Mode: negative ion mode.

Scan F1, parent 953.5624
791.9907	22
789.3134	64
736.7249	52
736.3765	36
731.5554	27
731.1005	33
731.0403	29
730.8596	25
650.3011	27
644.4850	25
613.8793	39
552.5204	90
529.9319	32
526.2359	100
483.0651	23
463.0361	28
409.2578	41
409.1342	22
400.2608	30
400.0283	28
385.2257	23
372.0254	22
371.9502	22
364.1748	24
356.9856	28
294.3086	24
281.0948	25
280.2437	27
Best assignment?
Composition C46H87N2O14P2-; not identified further. Another ion of the same compound would help confirm this. It comes off at 79.8 min. CE 35.

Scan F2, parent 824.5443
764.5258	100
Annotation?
Tentatively the lipid PE O-38:6;O (C43H76NO8P, [M+CH3COO]-). It comes off at 80.2 min. CE 35.
Annotated peaks: m/z 764.5258 C43H75NO8P- (C2H4O2 lost)

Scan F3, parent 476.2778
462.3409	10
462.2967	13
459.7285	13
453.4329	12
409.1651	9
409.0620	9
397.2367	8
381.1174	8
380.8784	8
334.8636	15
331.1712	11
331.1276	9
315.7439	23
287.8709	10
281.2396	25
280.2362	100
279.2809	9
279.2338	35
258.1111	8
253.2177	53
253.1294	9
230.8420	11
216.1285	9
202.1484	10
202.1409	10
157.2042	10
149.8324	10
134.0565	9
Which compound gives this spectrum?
Best ion formula, uncertain: C23H43NO7P-. It comes off at 78.7 min. CE 35.

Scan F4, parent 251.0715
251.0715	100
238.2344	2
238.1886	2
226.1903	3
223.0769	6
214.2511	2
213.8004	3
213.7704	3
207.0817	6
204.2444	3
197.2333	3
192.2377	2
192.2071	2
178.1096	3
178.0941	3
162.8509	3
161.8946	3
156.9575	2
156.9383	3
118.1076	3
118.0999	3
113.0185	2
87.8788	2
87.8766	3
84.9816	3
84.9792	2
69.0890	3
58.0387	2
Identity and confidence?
Best ion formula, uncertain: C16H11O3-. It comes off at 78.6 min. CE 35.

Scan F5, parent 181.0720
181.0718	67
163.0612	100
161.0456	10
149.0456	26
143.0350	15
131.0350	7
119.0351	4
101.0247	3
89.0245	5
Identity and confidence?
[M-H]- of C6H14O6; probably Mannitol, OCC(O)C(O)C(O)C(O)CO or a near isomer. Class: Organooxygen compounds. It comes off at 78.9 min. CE 35.
Annotated peaks: m/z 181.0718 C6H13O6- (precursor); m/z 163.0612 C6H11O5- (H2O lost); m/z 149.0456 C5H9O5- (CH4O lost); m/z 131.0350 C5H7O4- (CH6O2 lost); m/z 89.0245 C3H5O3- (C3H8O3 lost)
Possible structures for C6H14O6 [M-H]- (probability): Mannitol, OCC(O)C(O)C(O)C(O)CO (0.89); something else (0.11)

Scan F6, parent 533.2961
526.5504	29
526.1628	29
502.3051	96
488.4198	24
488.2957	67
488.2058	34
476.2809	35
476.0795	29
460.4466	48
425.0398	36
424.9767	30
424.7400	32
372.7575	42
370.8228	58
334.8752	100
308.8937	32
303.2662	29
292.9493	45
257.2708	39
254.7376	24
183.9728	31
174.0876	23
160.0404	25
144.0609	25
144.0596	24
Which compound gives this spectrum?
Best ion formula, uncertain: C26H45O11-. Another ion of the same compound would help confirm this. Much of the strong signal is not assigned to this ion. It comes off at 78.4 min. CE 35.

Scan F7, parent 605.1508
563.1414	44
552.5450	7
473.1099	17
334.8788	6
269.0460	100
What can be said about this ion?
Losses from the precursor: C2H2O to 563.1414, C5H8O4 to 473.1099. Formula candidates: C28H29O15-, score 0.84. Top candidate: [M-H]- of C28H30O15. Assuming C28H29O15-: main product ions: 563.1414 C26H27O14-, 473.1099 C23H21O11-, 269.0460 C15H9O5-. It comes off at 80.1 min. CE 35.

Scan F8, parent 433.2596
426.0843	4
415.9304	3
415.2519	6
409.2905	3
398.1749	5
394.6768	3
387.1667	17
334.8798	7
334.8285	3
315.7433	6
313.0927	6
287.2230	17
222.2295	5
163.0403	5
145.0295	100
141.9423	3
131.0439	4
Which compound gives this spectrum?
Best ion formula, uncertain: C25H37O6-. It comes off at 79.1 min. CE 35.
Annotated peaks: m/z 287.2230 C16H31O4- (C9H6O2 lost); m/z 163.0403 C9H7O3-; m/z 145.0295 C9H5O2-

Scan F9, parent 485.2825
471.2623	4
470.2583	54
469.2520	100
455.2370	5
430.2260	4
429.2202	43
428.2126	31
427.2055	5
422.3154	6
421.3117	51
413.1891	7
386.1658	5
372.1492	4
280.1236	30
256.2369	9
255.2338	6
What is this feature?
Best ion formula, uncertain: C29H42O4P-. It comes off at 80.5 min. CE 35.
Annotated peaks: m/z 470.2583 C28H39O4P-•; m/z 469.2520 C28H38O4P- (CH4 lost); m/z 455.2370 C27H36O4P- (C2H6 lost); m/z 429.2202 C25H34O4P- (C4H8 lost); m/z 428.2126 C25H33O4P-•; m/z 427.2055 C25H32O4P- (C4H10 lost); m/z 413.1891 C24H30O4P- (C5H12 lost); m/z 280.1236 C15H21O3P-•
Possible structures for C29H43O4P [M-H]- (probability): CC(C)(C)c1cc2c(c(C(C)(C)C)c1)OP(=O)(O)Oc1c(cc(C(C)(C)C)cc1C(C)(C)C)C2 (0.17); CC(C)(C)c1cc(C(c2cc(C(C)(C)C)c(O)c(C(C)(C)C)c2)=[P+]([O-])O)cc(C(C)(C)C)c1O (in silico) (0.04); CC(C)(C)c1cc(C(C)(C)C)c2cc1Cc1cc(c(C(C)(C)C)cc1C(C)(C)C)OP(=O)(O)O2 (0.04); CC(C)(C)c1c2ccc(c1C(C)(C)C)OP(=O)(O)Oc1ccc(c(C(C)(C)C)c1C(C)(C)C)C2 (0.03); something else (0.72)

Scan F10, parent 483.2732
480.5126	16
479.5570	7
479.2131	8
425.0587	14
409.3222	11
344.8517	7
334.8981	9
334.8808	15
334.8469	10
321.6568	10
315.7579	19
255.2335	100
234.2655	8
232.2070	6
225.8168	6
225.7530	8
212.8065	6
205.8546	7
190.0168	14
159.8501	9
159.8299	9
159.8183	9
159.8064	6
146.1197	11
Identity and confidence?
Probably LPG 16:0, C22H45O9P, as [M-H]-. Much of the strong signal is not assigned to this ion. It comes off at 81.2 min. CE 35.

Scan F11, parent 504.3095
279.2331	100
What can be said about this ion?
Likely formula C25H48NO7P ([M-H]-, ion C25H47NO7P-). Class: Glycerophospholipids. This scan alone may not settle the call. It comes off at 80.5 min. CE 35.
Annotated peaks: m/z 279.2331 C18H31O2-
Possible structures for C25H48NO7P [M-H]- (probability): CCCCCC=CCC=CCCCCCCCC(=O)OCC(O)COP(=O)(O)OCCN(C)C (in silico) (0.12); CCCCCC=CCC=CCCCCCCCC(=O)OC(CO)COP(=O)(O)OCCN(C)C (0.12); something else (0.76)

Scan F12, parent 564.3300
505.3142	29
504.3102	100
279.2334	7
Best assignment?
Likely formula C26H50NO7P ([M+HCOO]-, ion C27H51NO9P-). Class: Glycerophospholipids. It comes off at 80.4 min. CE 35.
Annotated peaks: m/z 504.3102 C25H47NO7P- (C2H4O2 lost); m/z 279.2334 C18H31O2-

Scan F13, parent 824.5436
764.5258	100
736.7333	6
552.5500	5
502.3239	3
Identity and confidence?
Probably PE O-38:6;O, C43H76NO8P, as [M+CH3COO]-. It comes off at 81.1 min. CE 35.
Annotated peaks: m/z 764.5258 C43H75NO8P- (C2H4O2 lost); m/z 552.5500 C39H70N-

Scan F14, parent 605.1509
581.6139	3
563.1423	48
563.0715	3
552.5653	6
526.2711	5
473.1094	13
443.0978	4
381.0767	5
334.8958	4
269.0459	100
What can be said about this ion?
Best ion formula, uncertain: C28H29O15-. This scan alone may not settle the call. It comes off at 81.6 min. CE 35.
Annotated peaks: m/z 563.1423 C26H27O14- (C2H2O lost); m/z 473.1094 C23H21O11- (C5H8O4 lost); m/z 269.0459 C15H9O5-

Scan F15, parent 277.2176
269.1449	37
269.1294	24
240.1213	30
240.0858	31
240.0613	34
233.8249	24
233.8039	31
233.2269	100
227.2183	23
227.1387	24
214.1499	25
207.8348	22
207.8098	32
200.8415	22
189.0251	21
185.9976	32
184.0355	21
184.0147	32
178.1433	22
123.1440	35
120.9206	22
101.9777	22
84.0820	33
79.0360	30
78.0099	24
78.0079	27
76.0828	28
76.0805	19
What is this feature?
Likely formula C18H30O2 ([M-H]-, ion C18H29O2-). Much of the strong signal is not assigned to this ion. It comes off at 81.5 min. CE 35.

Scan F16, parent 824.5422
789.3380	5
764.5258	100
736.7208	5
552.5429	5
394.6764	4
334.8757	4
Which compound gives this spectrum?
Tentatively the lipid PE O-38:6;O (C43H76NO8P, [M+CH3COO]-). It comes off at 78.3 min. CE 35.
Annotated peaks: m/z 764.5258 C43H75NO8P- (C2H4O2 lost)

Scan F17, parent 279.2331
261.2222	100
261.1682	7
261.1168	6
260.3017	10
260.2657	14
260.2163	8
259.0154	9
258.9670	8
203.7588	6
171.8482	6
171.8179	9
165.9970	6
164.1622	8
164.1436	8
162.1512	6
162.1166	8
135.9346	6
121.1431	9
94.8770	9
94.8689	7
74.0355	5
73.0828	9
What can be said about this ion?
Best ion formula, uncertain: C18H31O2-. It comes off at 79.9 min. CE 35.
Annotated peaks: m/z 261.2222 C18H29O- (H2O lost)

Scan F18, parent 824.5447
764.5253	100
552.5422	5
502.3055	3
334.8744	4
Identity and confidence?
Tentatively the lipid PE O-38:6;O (C43H76NO8P, [M+CH3COO]-). It comes off at 79.2 min. CE 35.
Annotated peaks: m/z 764.5253 C43H75NO8P- (C2H4O2 lost)

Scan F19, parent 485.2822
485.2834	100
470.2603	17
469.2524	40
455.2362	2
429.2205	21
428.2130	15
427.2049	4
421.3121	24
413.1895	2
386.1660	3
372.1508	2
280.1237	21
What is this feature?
Best ion formula, uncertain: C29H42O4P-. It comes off at 81.6 min. CE 35.
Annotated peaks: m/z 485.2834 C29H42O4P- (precursor); m/z 470.2603 C28H39O4P-•; m/z 469.2524 C28H38O4P- (CH4 lost); m/z 455.2362 C27H36O4P- (C2H6 lost); m/z 429.2205 C25H34O4P- (C4H8 lost); m/z 428.2130 C25H33O4P-•; m/z 427.2049 C25H32O4P- (C4H10 lost); m/z 413.1895 C24H30O4P- (C5H12 lost); m/z 280.1237 C15H21O3P-•
Possible structures for C29H43O4P [M-H]- (probability): CC(C)(C)c1cc2c(c(C(C)(C)C)c1)OP(=O)(O)Oc1c(cc(C(C)(C)C)cc1C(C)(C)C)C2 (0.17); CC(C)(C)c1cc(C(c2cc(C(C)(C)C)c(O)c(C(C)(C)C)c2)=[P+]([O-])O)cc(C(C)(C)C)c1O (in silico) (0.04); CC(C)(C)c1cc(C(C)(C)C)c2cc1Cc1cc(c(C(C)(C)C)cc1C(C)(C)C)OP(=O)(O)O2 (0.04); CC(C)(C)c1c2ccc(c1C(C)(C)C)OP(=O)(O)Oc1ccc(c(C(C)(C)C)c1C(C)(C)C)C2 (0.03); something else (0.72)

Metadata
Listed for the study as a whole: Petroselinum crispum, blank sample
Instrument: LTQ-FT (Thermo Fisher Scientific)
Sample metadata: treatment: greenhouse grown; organism: Petroselinum crispum; tissue: shoot
Dataset: LC-MS analysis of parsley
